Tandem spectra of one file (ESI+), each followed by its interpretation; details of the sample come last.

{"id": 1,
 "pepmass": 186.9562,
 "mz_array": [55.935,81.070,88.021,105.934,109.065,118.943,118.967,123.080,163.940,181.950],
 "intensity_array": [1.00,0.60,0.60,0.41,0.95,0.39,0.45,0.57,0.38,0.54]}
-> Reads as inorganic or metal-containing ion. Confidence 0.80. Eluted at 3.6 min.

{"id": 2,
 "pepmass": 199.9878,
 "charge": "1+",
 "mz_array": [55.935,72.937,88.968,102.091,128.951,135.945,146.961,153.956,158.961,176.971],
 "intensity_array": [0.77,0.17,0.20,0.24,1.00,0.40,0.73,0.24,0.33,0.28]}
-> Reads as inorganic or metal-containing ion. Confidence 0.80. Eluted at 3.6 min.

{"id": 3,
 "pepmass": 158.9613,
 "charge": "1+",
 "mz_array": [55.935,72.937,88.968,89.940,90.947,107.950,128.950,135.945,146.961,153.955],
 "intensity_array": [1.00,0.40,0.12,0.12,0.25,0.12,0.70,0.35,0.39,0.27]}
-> Reads as inorganic or metal-containing ion. Confidence 0.80. Eluted at 3.6 min.

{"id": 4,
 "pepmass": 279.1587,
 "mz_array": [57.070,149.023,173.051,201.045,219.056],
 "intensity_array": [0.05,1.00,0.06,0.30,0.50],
 "annotation": ["C4H9+","C8H5O3+","","",""]}
-> [M+H]+ of C16H22O4; a weak lead is Dibutyl phthalate, CCCCOC(=O)c1ccccc1C(=O)OCCCC or something close to it. Likely class: Benzene and substituted derivatives. This scan alone may not settle the call. Confidence 0.54. Eluted at 3.6 min.
Possible structures for C16H22O4 [M+H]+ (probability): Dibutyl phthalate, CCCCOC(=O)c1ccccc1C(=O)OCCCC, p=0.25; Butyl isobutyl phthalate, CCCCOC(=O)c1ccccc1C(=O)OCC(C)C, p=0.12; Diisobutyl phthalate, CC(C)COC(=O)c1ccccc1C(=O)OCC(C)C, p=0.05; other, p=0.58

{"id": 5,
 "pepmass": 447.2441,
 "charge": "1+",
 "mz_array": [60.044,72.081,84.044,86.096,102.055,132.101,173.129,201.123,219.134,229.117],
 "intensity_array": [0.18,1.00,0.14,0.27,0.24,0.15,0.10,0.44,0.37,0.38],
 "annotation": ["C2H6NO+","C4H10N+","C4H6NO+","C5H12N+","C4H8NO2+","C6H14NO2+","C8H17N2O2+","C9H17N2O3+","C9H19N2O4+","C10H17N2O4+"]}
-> C19H35N4O8+; most likely C19H34N4O8 as [M+H]+. No structure assigned. This scan alone may not settle the call. Confidence 0.81. Eluted at 3.6 min.

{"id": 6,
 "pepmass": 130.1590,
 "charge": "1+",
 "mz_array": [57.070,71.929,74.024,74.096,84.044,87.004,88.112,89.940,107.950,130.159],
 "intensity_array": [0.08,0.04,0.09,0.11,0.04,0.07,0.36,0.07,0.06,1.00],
 "annotation": ["C4H9+","","","C4H12N+","","","C5H14N+","","","precursor"]}
-> Ion formula probably C8H20N+. Confidence 0.86. Eluted at 3.6 min.

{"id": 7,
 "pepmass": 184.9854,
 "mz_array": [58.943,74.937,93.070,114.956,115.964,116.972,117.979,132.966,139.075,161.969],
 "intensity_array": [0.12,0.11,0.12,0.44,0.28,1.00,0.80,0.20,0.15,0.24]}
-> Reads as inorganic or metal-containing ion. Confidence 0.80. Eluted at 3.6 min.

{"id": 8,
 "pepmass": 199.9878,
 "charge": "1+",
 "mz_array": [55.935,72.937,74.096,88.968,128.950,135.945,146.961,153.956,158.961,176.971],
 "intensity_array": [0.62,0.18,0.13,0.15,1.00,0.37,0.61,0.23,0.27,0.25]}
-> Reads as inorganic or metal-containing ion. Confidence 0.80. Eluted at 3.6 min.

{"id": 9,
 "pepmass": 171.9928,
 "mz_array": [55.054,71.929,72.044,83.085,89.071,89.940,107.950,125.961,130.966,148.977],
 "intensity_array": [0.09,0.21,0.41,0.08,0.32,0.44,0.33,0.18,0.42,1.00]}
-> Reads as inorganic or metal-containing ion. Confidence 0.80. Eluted at 3.6 min.

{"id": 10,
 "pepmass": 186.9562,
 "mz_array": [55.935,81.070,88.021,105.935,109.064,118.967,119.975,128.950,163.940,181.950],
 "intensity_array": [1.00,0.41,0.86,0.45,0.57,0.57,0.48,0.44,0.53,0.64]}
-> Reads as inorganic or metal-containing ion. Confidence 0.80. Eluted at 3.6 min.

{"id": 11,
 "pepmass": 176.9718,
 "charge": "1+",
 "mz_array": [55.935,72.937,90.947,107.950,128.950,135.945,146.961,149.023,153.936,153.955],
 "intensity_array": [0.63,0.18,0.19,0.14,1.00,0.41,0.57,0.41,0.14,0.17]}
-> Reads as inorganic or metal-containing ion. Confidence 0.80. Eluted at 3.6 min.

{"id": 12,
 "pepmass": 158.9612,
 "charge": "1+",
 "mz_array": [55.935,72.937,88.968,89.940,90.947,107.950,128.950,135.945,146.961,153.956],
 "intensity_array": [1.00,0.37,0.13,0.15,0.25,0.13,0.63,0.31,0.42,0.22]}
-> Reads as inorganic or metal-containing ion. Confidence 0.80. Eluted at 3.6 min.

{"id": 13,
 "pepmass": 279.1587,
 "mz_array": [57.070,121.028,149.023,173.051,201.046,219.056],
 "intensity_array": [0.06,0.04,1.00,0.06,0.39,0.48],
 "annotation": ["C4H9+","C7H5O2+","C8H5O3+","","",""]}
-> [M+H]+ of C16H22O4; a weak lead is Dibutyl phthalate, CCCCOC(=O)c1ccccc1C(=O)OCCCC or something close to it. Likely class: Benzene and substituted derivatives. This scan alone may not settle the call. Confidence 0.53. Eluted at 3.7 min.
Possible structures for C16H22O4 [M+H]+ (probability): Dibutyl phthalate, CCCCOC(=O)c1ccccc1C(=O)OCCCC, p=0.25; Butyl isobutyl phthalate, CCCCOC(=O)c1ccccc1C(=O)OCC(C)C, p=0.12; Diisobutyl phthalate, CC(C)COC(=O)c1ccccc1C(=O)OCC(C)C, p=0.05; other, p=0.58

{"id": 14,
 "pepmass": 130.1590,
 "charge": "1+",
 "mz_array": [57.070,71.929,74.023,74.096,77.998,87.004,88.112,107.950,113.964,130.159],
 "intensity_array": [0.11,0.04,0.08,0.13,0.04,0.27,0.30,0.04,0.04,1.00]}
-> The ion is C8H20N+. Eluted at 3.7 min.

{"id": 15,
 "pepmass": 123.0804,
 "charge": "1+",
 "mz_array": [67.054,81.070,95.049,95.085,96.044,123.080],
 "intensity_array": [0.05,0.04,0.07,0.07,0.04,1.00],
 "annotation": ["C5H7+","C6H9+","C6H7O+","C7H11+","","precursor"]}
-> C8H11O+; most likely C8H10O as [M+H]+. No structure assigned. Confidence 0.89. Eluted at 3.7 min.
Possible structures for C8H10O [M+H]+ (probability): 5-ethenylcyclopentene-1-carbaldehyde, C=CC1CCC=C1C=O, p=0.17; 4-methylbicyclo[3.2.0]hept-3-en-2-one, CC1=CC(=O)C2CCC12, p=0.07; tricyclo[2.2.1.02,6]heptane-3-carbaldehyde, O=CC1C2CC3C(C2)C13, p=0.06; 2-cyclohex-3-en-1-yloxirene, C1=CCC(C2=CO2)CC1, p=0.05; octa-2,5,7-trienal, C=CC=CCC=CC=O, p=0.04; other, p=0.61

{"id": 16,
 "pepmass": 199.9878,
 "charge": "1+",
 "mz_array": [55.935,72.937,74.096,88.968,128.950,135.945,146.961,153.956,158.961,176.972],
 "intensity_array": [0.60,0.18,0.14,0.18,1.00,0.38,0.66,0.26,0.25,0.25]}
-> Reads as inorganic or metal-containing ion. Confidence 0.80. Eluted at 3.7 min.

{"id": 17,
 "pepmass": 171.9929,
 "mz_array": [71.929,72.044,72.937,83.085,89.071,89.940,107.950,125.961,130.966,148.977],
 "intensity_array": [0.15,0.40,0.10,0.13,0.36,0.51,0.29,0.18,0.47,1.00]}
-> Reads as inorganic or metal-containing ion. Confidence 0.80. Eluted at 3.7 min.

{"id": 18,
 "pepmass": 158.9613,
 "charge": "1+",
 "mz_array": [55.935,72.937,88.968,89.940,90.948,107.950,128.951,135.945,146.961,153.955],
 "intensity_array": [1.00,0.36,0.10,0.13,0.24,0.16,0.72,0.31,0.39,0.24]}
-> Reads as inorganic or metal-containing ion. Confidence 0.80. Eluted at 3.7 min.

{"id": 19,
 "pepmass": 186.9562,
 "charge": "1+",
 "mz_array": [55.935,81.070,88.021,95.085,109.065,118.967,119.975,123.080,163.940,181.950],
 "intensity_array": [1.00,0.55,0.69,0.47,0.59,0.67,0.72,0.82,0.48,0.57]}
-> Reads as inorganic or metal-containing ion. Confidence 0.80. Eluted at 3.7 min.

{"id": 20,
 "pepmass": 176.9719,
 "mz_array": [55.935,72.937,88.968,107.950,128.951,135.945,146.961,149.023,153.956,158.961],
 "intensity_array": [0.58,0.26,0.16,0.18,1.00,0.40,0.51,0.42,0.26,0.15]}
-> Reads as inorganic or metal-containing ion. Confidence 0.80. Eluted at 3.7 min.

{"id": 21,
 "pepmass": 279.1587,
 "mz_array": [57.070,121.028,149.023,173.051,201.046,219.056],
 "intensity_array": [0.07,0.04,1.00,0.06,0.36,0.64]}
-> [M+H]+ of C16H22O4; a weak lead is Dibutyl phthalate, CCCCOC(=O)c1ccccc1C(=O)OCCCC or something close to it. Eluted at 3.7 min.

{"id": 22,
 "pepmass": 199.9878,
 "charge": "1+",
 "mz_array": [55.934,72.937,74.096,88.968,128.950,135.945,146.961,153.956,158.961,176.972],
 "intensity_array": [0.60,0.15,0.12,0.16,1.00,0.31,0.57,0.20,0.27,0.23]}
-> Reads as inorganic or metal-containing ion. Confidence 0.80. Eluted at 3.7 min.

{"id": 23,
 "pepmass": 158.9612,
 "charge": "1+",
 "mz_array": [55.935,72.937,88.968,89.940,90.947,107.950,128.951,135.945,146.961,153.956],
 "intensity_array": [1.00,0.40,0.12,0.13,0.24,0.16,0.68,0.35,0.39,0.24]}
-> Reads as inorganic or metal-containing ion. Confidence 0.80. Eluted at 3.8 min.

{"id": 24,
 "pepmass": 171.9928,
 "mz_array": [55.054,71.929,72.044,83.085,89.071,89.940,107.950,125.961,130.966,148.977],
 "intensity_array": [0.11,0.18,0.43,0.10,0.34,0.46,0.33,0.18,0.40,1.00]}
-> Reads as inorganic or metal-containing ion. Confidence 0.80. Eluted at 3.8 min.

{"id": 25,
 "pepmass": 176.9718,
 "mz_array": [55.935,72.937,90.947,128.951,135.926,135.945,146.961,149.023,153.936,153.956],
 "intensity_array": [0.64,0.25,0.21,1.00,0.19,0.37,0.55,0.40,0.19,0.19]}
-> Reads as inorganic or metal-containing ion. Confidence 0.80. Eluted at 3.8 min.

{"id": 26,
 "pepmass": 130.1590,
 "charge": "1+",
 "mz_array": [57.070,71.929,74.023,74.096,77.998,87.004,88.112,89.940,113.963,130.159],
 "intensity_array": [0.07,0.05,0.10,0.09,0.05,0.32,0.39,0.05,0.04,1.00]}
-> The ion is C8H20N+. Eluted at 3.8 min.

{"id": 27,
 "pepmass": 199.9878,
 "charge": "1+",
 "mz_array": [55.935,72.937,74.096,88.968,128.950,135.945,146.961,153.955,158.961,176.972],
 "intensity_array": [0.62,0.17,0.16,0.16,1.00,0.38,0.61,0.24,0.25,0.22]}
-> Reads as inorganic or metal-containing ion. Confidence 0.80. Eluted at 3.8 min.

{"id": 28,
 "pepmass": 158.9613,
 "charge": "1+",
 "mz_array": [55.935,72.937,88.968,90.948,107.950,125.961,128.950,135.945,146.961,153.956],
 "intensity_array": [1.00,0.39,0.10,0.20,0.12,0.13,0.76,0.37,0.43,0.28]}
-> Reads as inorganic or metal-containing ion. Confidence 0.80. Eluted at 3.8 min.

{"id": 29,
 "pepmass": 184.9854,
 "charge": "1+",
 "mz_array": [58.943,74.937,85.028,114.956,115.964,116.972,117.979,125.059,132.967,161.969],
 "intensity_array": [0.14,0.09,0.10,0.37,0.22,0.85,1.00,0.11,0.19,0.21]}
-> Reads as inorganic or metal-containing ion. Confidence 0.80. Eluted at 3.8 min.

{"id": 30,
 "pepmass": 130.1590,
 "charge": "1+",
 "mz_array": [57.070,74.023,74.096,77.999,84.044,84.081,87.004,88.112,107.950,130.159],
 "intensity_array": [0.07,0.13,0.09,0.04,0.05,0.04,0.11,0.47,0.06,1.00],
 "annotation": ["C4H9+","","C4H12N+","","","","","C5H14N+","","precursor"]}
-> Ion formula probably C8H20N+. Confidence 0.78. Eluted at 3.9 min.

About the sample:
Sample origin: Mus musculus
MS platform: Q Exactive
Title: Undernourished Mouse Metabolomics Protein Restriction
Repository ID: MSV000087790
